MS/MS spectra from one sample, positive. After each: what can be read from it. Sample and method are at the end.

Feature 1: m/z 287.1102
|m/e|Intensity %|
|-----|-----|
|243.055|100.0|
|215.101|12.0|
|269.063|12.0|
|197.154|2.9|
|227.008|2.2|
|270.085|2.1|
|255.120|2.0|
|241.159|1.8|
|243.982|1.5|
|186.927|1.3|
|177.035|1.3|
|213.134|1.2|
The ion is C11H20NaO7+. This scan alone may not settle the call. Much of the strong signal is not assigned to this ion. RT 2.4 min.

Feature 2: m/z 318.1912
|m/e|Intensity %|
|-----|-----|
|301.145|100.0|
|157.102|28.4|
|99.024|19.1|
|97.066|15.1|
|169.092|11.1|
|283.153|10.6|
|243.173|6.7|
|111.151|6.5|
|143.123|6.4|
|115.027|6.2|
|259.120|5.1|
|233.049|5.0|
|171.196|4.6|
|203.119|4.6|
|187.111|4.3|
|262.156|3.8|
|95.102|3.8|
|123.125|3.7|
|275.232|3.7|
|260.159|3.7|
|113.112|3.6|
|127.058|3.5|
The ion is C15H28NO6+. This scan alone may not settle the call. Much of the strong signal is not assigned to this ion. RT 10.1 min.

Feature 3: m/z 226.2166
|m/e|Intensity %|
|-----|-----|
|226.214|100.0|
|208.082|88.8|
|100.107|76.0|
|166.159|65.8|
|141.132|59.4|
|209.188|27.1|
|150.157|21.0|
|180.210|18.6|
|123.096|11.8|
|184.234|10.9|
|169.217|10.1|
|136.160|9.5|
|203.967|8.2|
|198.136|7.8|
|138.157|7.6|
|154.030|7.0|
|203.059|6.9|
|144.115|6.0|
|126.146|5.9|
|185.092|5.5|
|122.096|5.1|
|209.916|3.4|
Tentative composition C14H28NO+. Much of the strong signal is not assigned to this ion. RT 10.6 min.

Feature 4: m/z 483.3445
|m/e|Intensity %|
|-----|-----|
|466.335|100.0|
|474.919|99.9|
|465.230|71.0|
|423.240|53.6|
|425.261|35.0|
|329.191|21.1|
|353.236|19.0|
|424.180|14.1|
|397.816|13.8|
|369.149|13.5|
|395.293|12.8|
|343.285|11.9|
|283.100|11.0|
Tentative composition C29H48NaO4+. This ion alone may not settle the call. RT 17.8 min.

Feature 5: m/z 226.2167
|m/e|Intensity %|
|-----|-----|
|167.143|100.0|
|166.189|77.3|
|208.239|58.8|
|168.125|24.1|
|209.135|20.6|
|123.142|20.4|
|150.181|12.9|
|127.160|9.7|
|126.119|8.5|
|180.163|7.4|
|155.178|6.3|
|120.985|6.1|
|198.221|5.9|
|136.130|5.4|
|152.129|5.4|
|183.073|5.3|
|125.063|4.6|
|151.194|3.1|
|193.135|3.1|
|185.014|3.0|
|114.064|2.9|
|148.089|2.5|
Tentative composition C14H28NO+. RT 19.3 min.

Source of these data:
Instrument: LTQ Velos ETD
Method: lipidomics LC-MS/MS positive mode
Run type: blank
Project: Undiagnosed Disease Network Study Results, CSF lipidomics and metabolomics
